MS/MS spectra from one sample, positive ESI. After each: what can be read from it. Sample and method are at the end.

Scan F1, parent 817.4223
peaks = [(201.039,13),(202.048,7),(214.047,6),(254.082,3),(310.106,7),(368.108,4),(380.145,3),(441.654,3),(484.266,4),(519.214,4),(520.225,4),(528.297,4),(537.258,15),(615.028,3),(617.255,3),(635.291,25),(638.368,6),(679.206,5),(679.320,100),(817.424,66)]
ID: Likely formula C44H62N2O11 ([M+Na]+, ion C44H62N2NaO11+). Another ion of the same compound would help confirm this. (p = 0.78). tR 5.6 min.

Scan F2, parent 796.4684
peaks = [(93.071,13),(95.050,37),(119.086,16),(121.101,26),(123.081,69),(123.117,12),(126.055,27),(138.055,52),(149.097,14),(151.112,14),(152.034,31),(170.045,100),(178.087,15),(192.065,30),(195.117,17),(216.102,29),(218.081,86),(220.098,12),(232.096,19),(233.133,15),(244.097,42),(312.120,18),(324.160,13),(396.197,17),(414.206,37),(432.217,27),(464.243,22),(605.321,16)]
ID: By mass alone: 151.112 C10H15O+, 149.097 C10H13O+, 126.055 C6H8NO2+, 123.081 C8H11O+, 121.101 C9H13+, 119.086 C9H11+, 95.050 C6H7O+, 93.071 C7H9+. tR 5.7 min.

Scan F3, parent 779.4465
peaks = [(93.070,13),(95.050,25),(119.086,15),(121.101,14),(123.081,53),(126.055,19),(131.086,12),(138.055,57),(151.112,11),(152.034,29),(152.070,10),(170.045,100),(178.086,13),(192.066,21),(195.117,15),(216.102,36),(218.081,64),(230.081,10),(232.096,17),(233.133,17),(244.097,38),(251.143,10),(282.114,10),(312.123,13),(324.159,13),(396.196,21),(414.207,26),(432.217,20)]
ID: [M+H]+ of C44H62N2O10; probably Factumycin, CC=CC=CC1OC(O)(C(CC)C(=O)NCC=CC=C(C)C(OC)C(C)C(O)C(O)C=CC=CC=CC=C(C)C(=O)c2c(O)ccn(C)c2=O)CC(O)C1(C)C or a near isomer. Likely class: Organooxygen compounds. (p = 0.88). tR 5.5 min.
Chance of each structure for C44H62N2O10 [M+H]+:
- Factumycin, CC=CC=CC1OC(O)(C(CC)C(=O)NCC=CC=C(C)C(OC)C(C)C(O)C(O)C=CC=CC=CC=C(C)C(=O)c2c(O)ccn(C)c2=O)CC(O)C1(C)C: 47%
- none of these: 53%

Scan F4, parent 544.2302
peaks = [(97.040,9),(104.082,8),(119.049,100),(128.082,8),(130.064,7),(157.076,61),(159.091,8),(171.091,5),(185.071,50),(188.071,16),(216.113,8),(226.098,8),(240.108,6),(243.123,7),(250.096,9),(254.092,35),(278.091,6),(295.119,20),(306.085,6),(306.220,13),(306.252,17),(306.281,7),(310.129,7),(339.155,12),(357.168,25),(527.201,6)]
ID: By mass alone: 159.091 C10H11N2+, 157.076 C10H9N2+, 130.064 C9H8N+, 128.082 C5H10N3O+, 104.082 C3H10N3O+, 97.040 C4H5N2O+. Candidate ion formulas, none certain: C28H38N3O4S2+ (97% of fragment height); C27H34N3O9+ (92% of fragment height). tR 3.7 min.

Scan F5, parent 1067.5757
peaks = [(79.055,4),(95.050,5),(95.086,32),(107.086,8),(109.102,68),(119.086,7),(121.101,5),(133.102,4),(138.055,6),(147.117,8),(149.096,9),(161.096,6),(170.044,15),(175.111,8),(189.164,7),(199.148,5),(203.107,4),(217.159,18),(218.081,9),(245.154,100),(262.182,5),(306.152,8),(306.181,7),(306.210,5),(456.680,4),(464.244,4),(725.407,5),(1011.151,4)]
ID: By mass alone: 149.096 C10H13O+, 147.117 C11H15+, 119.086 C9H11+, 109.102 C8H13+, 107.086 C8H11+, 95.086 C7H11+. tR 5.8 min.

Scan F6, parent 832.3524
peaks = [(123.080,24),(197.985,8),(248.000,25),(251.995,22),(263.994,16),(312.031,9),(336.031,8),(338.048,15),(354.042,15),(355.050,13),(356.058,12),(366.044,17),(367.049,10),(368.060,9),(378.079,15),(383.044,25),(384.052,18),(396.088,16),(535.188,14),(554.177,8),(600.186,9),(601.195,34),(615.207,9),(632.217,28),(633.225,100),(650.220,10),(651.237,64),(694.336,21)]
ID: By mass alone: 123.080 C8H11O+. tR 5.8 min.

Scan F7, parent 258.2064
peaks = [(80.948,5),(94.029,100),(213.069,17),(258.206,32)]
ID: Best ion formula, uncertain: C14H28NO3+. (p = 0.71). tR 4.0 min.
Chance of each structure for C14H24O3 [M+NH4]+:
- Menthyl acetoacetate, CC(=O)CC(=O)OC1CC(C)CCC1C(C)C: 26%
- none of these: 74%

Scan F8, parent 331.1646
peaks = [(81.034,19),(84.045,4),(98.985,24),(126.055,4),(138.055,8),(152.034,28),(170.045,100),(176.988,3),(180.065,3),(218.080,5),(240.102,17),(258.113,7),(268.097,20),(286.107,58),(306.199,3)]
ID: Losses from the precursor: C2H7N to 286.107, C3H9NO2 to 240.102. By mass alone: 81.034 C5H5O+. Candidate ion formulas, none certain: C18H23N2O4+ (80% of fragment height). tR 4.5 min.

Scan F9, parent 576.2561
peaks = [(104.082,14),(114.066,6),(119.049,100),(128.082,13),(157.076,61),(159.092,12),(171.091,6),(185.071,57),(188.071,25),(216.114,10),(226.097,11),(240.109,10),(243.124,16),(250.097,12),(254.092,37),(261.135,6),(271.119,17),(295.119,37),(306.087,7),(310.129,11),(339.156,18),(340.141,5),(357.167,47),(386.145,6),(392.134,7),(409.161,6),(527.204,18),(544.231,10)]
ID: Fragments: 357.167 C17H21N6O3+, 254.092 C14H12N3O2+, 188.071 C11H10NO2+, 185.071 C11H9N2O+, 157.076 C10H9N2+, 119.049 C8H7O+. Best ion formula, uncertain: C29H34N7O6+. (p = 0.63). tR 4.0 min.

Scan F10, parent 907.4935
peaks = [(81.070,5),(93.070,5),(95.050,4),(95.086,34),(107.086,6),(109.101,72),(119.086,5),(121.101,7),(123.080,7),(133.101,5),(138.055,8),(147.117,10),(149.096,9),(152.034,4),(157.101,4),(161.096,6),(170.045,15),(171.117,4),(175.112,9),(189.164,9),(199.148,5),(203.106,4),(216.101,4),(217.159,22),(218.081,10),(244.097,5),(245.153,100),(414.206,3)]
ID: Best ion formula, uncertain: C50H71N2O13+. (p = 0.60). tR 5.7 min.

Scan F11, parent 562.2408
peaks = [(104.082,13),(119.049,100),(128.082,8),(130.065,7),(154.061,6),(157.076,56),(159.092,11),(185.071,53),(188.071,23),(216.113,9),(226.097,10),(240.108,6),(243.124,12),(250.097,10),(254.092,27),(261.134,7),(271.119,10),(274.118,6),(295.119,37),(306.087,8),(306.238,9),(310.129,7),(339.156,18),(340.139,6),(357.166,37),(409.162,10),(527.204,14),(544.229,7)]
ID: Losses from the precursor: H2O + NH3 to 527.204. By mass alone: 159.092 C10H11N2+, 157.076 C10H9N2+, 154.061 C6H8N3O2+, 130.065 C9H8N+, 128.082 C5H10N3O+, 104.082 C3H10N3O+. Candidate ion formulas, none certain: C28H32N7O6+ (100% of fragment height). tR 3.7 min.

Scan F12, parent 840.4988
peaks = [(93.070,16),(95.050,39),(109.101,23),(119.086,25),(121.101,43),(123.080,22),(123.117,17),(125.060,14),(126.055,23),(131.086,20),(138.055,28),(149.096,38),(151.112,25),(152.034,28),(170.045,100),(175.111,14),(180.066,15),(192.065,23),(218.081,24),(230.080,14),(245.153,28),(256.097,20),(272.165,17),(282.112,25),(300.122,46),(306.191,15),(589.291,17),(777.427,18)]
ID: By mass alone: 151.112 C10H15O+, 149.096 C10H13O+, 126.055 C6H8NO2+, 123.080 C8H11O+, 121.101 C9H13+, 119.086 C9H11+, 109.101 C8H13+, 95.050 C6H7O+. tR 5.6 min.

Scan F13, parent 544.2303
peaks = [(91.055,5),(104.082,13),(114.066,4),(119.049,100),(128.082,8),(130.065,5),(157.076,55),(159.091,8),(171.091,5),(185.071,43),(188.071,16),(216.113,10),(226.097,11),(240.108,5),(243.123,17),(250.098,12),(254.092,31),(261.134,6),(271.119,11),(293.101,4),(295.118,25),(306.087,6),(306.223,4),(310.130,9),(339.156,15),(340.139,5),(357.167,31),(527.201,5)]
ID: By mass alone: 171.091 C11H11N2+, 159.091 C10H11N2+, 157.076 C10H9N2+, 128.082 C5H10N3O+, 104.082 C3H10N3O+. Candidate ion formulas, none certain: C28H38N3O4S2+ (100% of fragment height); C27H34N3O9+ (100% of fragment height); C24H38N3O9S+ (100% of fragment height). tR 4.1 min.

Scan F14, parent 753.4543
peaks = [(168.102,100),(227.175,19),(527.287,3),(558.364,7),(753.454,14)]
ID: Candidate ion formulas, none certain: C39H65N2O12+ (97% of fragment height). tR 4.2 min.

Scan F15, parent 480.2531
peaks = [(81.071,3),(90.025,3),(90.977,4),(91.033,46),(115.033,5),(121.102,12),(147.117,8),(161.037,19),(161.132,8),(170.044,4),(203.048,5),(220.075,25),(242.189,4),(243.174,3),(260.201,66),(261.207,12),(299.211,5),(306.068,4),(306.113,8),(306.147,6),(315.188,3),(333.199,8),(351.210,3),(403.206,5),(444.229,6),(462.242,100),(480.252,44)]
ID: Losses from the precursor: H2O to 462.242. Candidate ion formulas, none certain: C24H38N3O5S+ (97% of fragment height). The first would be C24H37N3O5S as [M+H]+. If C24H38N3O5S+: assigned ions: 462.242 C24H36N3O4S+, 261.207 C14H29O4+, 260.201 C17H26NO+, 161.037 C5H9N2O2S+, 121.102 C9H13+, 91.033 C2H7N2S+. tR 4.9 min.

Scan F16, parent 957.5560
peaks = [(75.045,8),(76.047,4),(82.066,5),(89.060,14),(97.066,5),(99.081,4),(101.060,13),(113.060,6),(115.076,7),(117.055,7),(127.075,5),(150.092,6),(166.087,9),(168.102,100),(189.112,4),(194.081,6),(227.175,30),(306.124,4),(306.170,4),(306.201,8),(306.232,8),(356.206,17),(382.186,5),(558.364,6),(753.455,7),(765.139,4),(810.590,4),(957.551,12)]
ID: By mass alone: 166.087 C9H12NO2+, 150.092 C9H12NO+, 117.055 C5H9O3+, 115.076 C6H11O2+, 113.060 C6H9O2+, 101.060 C5H9O2+, 89.060 C4H9O2+, 75.045 C3H7O2+. tR 4.6 min.

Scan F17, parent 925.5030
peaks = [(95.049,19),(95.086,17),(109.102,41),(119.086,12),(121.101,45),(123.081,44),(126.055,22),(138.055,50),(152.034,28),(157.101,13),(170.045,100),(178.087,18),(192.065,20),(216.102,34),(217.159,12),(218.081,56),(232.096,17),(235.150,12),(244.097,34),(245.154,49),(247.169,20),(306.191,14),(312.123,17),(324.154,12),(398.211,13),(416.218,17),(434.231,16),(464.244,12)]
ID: Best ion formula, uncertain: C50H73N2O14+. (p = 0.82). tR 5.7 min.

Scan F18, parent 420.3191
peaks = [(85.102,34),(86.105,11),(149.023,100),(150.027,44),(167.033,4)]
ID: Tentatively Diisononyl phthalate, CC(C)CCCCCCOC(=O)c1ccccc1C(=O)OCCCCCCC(C)C or a related isomer (C26H42O4, [M+H]+). Likely class: Benzene and substituted derivatives. The selected precursor is its M+1 isotope peak. (p = 0.58). tR 5.5 min.

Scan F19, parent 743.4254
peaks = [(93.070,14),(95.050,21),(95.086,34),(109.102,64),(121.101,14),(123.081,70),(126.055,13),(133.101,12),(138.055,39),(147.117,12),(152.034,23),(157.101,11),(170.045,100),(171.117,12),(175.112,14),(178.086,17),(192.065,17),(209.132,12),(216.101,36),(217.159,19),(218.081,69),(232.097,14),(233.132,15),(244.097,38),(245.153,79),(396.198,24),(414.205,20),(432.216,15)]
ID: Best ion formula, uncertain: C44H59N2O8+. Another ion of the same compound would help confirm this. (p = 0.78). tR 5.7 min.

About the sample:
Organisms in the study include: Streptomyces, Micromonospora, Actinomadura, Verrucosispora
MS platform: Q Exactive
Study design: Marine actinomycete strains isolated from sediments were cultured under identical conditions and their ethyl acetate crude extracts profiled by untargeted LC-MS/MS. The study compares metabolite profiles across strains and genera to assess the influence of taxonomy.
Run details: material: bacterial culture crude extract; extract: ethyl acetate; medium: medium A1; method: Q Exactive, C18, positive mode; time: 7 days; strain: PTE-080
Data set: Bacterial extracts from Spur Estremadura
